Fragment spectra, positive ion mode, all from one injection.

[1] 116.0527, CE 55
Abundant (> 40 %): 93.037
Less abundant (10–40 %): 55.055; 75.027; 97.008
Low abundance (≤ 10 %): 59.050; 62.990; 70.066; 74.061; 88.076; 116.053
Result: Likely aluminium adduct ion: AlC3H9N2O+. Estimated probability 0.74. Retention time: 5.3 min.

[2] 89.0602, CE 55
Abundant (> 40 %): 61.029 [C2H5O2+]
Low abundance (≤ 10 %): 72.045; 89.060 [C4H9O2+ (precursor)]
Result: Ion C4H9O2+, likely [M+H]+ of C4H8O2; structure open. Estimated probability 0.76. Retention time: 5.9 min.
Possible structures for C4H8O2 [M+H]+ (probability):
41% Ethyl acetate, CCOC(C)=O
5% 2-methoxy-3-methyloxirane, COC1OC1C
4% 2-methyloxetan-2-ol, CC1(O)CCO1
50% none of these

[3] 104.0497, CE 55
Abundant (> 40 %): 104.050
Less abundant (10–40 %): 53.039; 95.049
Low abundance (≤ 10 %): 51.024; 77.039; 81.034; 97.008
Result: Best ion formula, uncertain: C7H6N+. This spectrum alone may not be enough to confirm it. Retention time: 5.6 min.

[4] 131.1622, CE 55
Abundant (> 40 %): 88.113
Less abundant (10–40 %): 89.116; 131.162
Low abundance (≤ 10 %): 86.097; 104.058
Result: Ion formula C8H20N+; adduct and structure open. Class: Organonitrogen compounds. The selected precursor is its M+1 isotope peak. Estimated probability 0.98. Retention time: 5.4 min.

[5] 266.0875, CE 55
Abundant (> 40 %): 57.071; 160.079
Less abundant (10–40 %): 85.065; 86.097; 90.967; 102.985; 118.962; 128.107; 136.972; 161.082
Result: Unknown. Retention time: 5.7 min.

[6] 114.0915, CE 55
Abundant (> 40 %): 114.091 [C6H12NO+ (precursor)]
Less abundant (10–40 %): 55.055 [C4H7+]; 69.071 [C5H9+]; 72.938; 79.055 [C6H7+]; 91.058
Low abundance (≤ 10 %): 59.050 [C3H7O+]; 67.055 [C5H7+]; 90.948; 96.081 [C6H10N+]
Result: Ion C6H12NO+, likely [M+H]+ of C6H11NO; structure open. Estimated probability 0.84. Retention time: 5.3 min.
Possible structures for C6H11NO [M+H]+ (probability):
42% Caprolactam, OC1=NCCCCC1
58% none of these

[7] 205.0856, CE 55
Abundant (> 40 %): 149.023 [C8H5O3+]
Less abundant (10–40 %): 65.039 [C5H5+]; 121.028 [C7H5O2+]
Low abundance (≤ 10 %): 57.071 [C4H9+]; 88.022; 93.034 [C6H5O+]; 111.044 [C6H7O2+]; 121.039; 150.027
Result: [M+H-H2O]+ of C12H14O4; probably Monobutyl phthalate, CCCCOC(=O)c1ccccc1C(=O)O or a near isomer. Class: Benzene and substituted derivatives. Estimated probability 0.87. Retention time: 6.2 min.
Possible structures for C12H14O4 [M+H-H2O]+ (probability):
35% Monobutyl phthalate, CCCCOC(=O)c1ccccc1C(=O)O
65% none of these

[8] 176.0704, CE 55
Abundant (> 40 %): 130.065 [C9H8N+ indolylmethyl (quinolinium)]
Low abundance (≤ 10 %): 103.054 [C8H7+]; 131.068
Result: Likely Indole-3-acetic acid, O=C(O)Cc1c[nH]c2ccccc12 (C10H9NO2, [M+H]+). Class: Indoles and derivatives. Estimated probability 0.71. Retention time: 5.4 min.
Possible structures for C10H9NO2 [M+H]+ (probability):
71% Indole-3-acetic acid, O=C(O)Cc1c[nH]c2ccccc12
29% none of these

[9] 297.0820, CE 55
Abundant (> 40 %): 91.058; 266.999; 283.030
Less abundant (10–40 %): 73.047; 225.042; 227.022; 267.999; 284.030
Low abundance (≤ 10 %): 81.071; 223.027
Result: Likely siloxane background ion. Estimated probability 0.95. Retention time: 6.1 min.

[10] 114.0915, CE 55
Abundant (> 40 %): 114.091 [C6H12NO+ (precursor)]
Less abundant (10–40 %): 55.055 [C4H7+]; 69.071 [C5H9+]; 72.938; 79.055 [C6H7+]
Low abundance (≤ 10 %): 59.050 [C3H7O+]; 90.948; 91.058; 96.081 [C6H10N+]; 97.065 [C6H9O+]
Result: Ion C6H12NO+, likely [M+H]+ of C6H11NO; structure open. Estimated probability 0.84. Retention time: 6.0 min.
Possible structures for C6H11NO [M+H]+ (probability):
42% Caprolactam, OC1=NCCCCC1
58% none of these

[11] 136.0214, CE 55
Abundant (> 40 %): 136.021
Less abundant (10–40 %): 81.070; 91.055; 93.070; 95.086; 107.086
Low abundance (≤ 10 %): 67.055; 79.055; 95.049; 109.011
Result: Best ion formula, uncertain: C7H6NS+. Retention time: 5.8 min.

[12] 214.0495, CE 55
Abundant (> 40 %): 214.049 [C12H8NO3+ (precursor)]
Less abundant (10–40 %): 186.055 [C11H8NO2+]
Low abundance (≤ 10 %): 53.039; 95.049; 96.045; 103.055; 130.065 [C9H8N+]; 131.049 [C9H7O+]; 158.060 [C10H8NO+]; 187.058
Result: Tentatively Resorufin, O=c1ccc2nc3ccc(O)cc3oc-2c1 (C12H7NO3, [M+H]+). Class: Benzoxazines. Estimated probability 0.61. Retention time: 5.2 min.
Possible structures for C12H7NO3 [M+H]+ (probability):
61% Resorufin, O=c1ccc2nc3ccc(O)cc3oc-2c1
4% O=c1cc2oc3ccccc3nc-2cc1O (in silico)
3% phenoxazine-1,3-dione, O=C1C=C2Oc3ccccc3N=C2C(=O)C1
32% none of these

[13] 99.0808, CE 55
Abundant (> 40 %): 81.070 [C6H9+]
Less abundant (10–40 %): 55.055 [C4H7+]; 79.055; 99.081 [C6H11O+ (precursor)]
Low abundance (≤ 10 %): 53.039; 57.034 [C3H5O+]; 82.074
Result: Ion C6H11O+, likely [M+H]+ of C6H10O; structure open. Estimated probability 0.79. Retention time: 5.2 min.
Possible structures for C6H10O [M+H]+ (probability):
25% Cyclohexanone, O=C1CCCCC1
8% 3-methylcyclopentanone, CC1CCC(=O)C1
7% 4-hexen-3-one, CC=CC(=O)CC
60% none of these

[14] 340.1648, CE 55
Abundant (> 40 %): 107.049 [C7H7O+]; 234.123 [C12H16N3O2+]
Less abundant (10–40 %): 137.071 [C7H9N2O+]; 168.053 [C7H8N2O3+•]; 219.100 [C11H13N3O2+•]
Low abundance (≤ 10 %): 151.050 [C7H7N2O2+]; 190.097 [C10H12N3O+]; 206.129 [C11H16N3O+]; 233.115; 235.126
Result: Ion C19H22N3O3+, likely [M+H]+ of C19H21N3O3; structure open. Estimated probability 0.79. Retention time: 5.6 min.

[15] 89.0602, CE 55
Abundant (> 40 %): 61.029 [C2H5O2+]
Low abundance (≤ 10 %): 72.045; 89.060 [C4H9O2+ (precursor)]
Result: Ion C4H9O2+, likely [M+H]+ of C4H8O2; structure open. Estimated probability 0.76. Retention time: 5.0 min.
Possible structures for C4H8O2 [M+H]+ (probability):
41% Ethyl acetate, CCOC(C)=O
5% 2-methoxy-3-methyloxirane, COC1OC1C
4% 2-methyloxetan-2-ol, CC1(O)CCO1
50% none of these

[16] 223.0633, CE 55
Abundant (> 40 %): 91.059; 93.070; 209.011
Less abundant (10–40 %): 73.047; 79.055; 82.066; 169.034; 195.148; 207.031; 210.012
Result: Low-mass fragments fit 93.070 C7H9+, 82.066 C5H8N+, 79.055 C6H7+. Retention time: 5.5 min.

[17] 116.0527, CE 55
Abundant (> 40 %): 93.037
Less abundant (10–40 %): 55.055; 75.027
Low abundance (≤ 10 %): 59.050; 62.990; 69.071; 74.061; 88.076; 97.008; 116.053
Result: Best ion formula, uncertain: C5H10NS+. Much of the strong signal is not assigned to this ion. Retention time: 6.1 min.

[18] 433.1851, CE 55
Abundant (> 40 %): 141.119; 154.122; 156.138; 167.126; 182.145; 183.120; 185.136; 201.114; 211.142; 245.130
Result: Unknown. Retention time: 6.0 min.

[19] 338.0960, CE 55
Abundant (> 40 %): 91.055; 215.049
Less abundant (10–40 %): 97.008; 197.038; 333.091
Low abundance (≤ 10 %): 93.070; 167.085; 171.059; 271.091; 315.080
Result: Low-mass fragments fit 93.070 C7H9+, 91.055 C7H7+. Retention time: 5.4 min.

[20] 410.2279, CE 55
Abundant (> 40 %): 70.066 [C4H8N+]
Low abundance (≤ 10 %): 72.081 [C4H10N+]; 116.071 [C5H10NO2+]
Result: Tentatively CC(C)(C)OC(=O)N1CCCC1C(=O)N1CCCC1C(=O)N1CCCC1C(=O)O or a related isomer (C20H31N3O6, [M+H]+). Estimated probability 0.69. Retention time: 6.1 min.
Possible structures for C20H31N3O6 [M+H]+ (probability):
69% CC(C)(C)OC(=O)N1CCCC1C(=O)N1CCCC1C(=O)N1CCCC1C(=O)O
31% none of these

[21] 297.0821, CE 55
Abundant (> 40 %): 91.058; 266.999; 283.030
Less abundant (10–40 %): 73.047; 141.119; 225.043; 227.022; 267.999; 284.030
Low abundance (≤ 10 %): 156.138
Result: Likely siloxane background ion. Estimated probability 0.95. Retention time: 5.6 min.

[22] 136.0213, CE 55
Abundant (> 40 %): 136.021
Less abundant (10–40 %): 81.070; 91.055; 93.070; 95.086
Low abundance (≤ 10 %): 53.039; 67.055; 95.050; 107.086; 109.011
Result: Best ion formula, uncertain: C7H6NS+. Retention time: 5.5 min.

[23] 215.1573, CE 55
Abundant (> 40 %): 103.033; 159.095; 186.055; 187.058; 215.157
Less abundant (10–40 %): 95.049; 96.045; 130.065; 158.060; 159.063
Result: Ion formula C11H23N2S+; adduct and structure open. A better scan would help confirm this. The spectrum may be mixed. Retention time: 5.2 min.

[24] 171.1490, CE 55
Abundant (> 40 %): 72.045 [C3H6NO+]
Less abundant (10–40 %): 55.055 [C4H7+]; 83.086 [C6H11+]; 89.071 [C3H9N2O+]
Low abundance (≤ 10 %): 67.055; 69.071 [C5H9+]; 171.148 [C9H19N2O+ (precursor)]
Result: Ion C9H19N2O+, likely [M+H]+ of C9H18N2O; structure open. Estimated probability 0.88. Retention time: 5.7 min.
Possible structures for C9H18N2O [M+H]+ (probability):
27% 3-Cyclohexyl-1,1-dimethylurea, CN(C)C(=O)NC1CCCCC1
73% none of these

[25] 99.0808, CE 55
Abundant (> 40 %): 81.070 [C6H9+]
Less abundant (10–40 %): 55.055 [C4H7+]; 79.055; 99.081 [C6H11O+ (precursor)]
Low abundance (≤ 10 %): 53.039; 57.034 [C3H5O+]; 82.074
Result: Ion C6H11O+, likely [M+H]+ of C6H10O; structure open. Estimated probability 0.79. Retention time: 6.2 min.
Possible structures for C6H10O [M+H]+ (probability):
25% Cyclohexanone, O=C1CCCCC1
8% 3-methylcyclopentanone, CC1CCC(=O)C1
7% 4-hexen-3-one, CC=CC(=O)CC
60% none of these

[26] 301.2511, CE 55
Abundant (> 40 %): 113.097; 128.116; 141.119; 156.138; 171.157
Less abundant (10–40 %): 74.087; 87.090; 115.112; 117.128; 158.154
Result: Low-mass fragments fit 115.112 C7H15O+. Retention time: 5.1 min.

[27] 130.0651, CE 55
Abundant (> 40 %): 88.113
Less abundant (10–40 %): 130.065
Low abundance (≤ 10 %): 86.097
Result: Ion formula C9H8N+; adduct and structure open. May be an in-source fragment. Much of the strong signal is not assigned to this ion. The spectrum may be mixed. Retention time: 5.4 min.

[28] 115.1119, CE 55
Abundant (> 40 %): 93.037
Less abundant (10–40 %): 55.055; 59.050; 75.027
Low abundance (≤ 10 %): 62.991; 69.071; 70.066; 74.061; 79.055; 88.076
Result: Ion C7H15O+, likely [M+H]+ of C7H14O; structure open. Much of the strong signal is not assigned to this ion. Retention time: 6.2 min.

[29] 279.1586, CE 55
Abundant (> 40 %): 149.023 [C8H5O3+]
Less abundant (10–40 %): 98.078; 113.097 [C7H13O+]; 121.029 [C7H5O2+]; 128.116; 141.119; 156.138
Low abundance (≤ 10 %): 126.100; 154.122; 185.136
Result: Ion C16H23O4+, likely [M+H]+ of C16H22O4; structure open. Class: Benzene and substituted derivatives. Estimated probability 0.79. Retention time: 5.5 min.
Possible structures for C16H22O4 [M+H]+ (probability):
46% Octyl hydrogen phthalate, CCCCCCCCOC(=O)c1ccccc1C(=O)O
8% Dibutyl phthalate, CCCCOC(=O)c1ccccc1C(=O)OCCCC
4% Diisobutyl phthalate, CC(C)COC(=O)c1ccccc1C(=O)OCC(C)C
42% none of these

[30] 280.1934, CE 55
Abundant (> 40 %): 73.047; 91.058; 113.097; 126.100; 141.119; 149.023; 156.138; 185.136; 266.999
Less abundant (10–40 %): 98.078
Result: Not annotated. Retention time: 5.5 min.

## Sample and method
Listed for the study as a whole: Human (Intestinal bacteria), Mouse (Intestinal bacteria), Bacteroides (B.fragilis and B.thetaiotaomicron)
Mass spectrometer: Thermo Q-Exactive HF
Study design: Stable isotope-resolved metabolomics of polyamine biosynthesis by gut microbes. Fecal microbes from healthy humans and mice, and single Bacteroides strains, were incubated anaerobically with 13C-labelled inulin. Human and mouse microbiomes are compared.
Run details: method: Fmoc-derivatization-LC-HRMS; time: 24 h; material: culture medium supernatant; treatment: 13C-labelled inulin tracer
Study: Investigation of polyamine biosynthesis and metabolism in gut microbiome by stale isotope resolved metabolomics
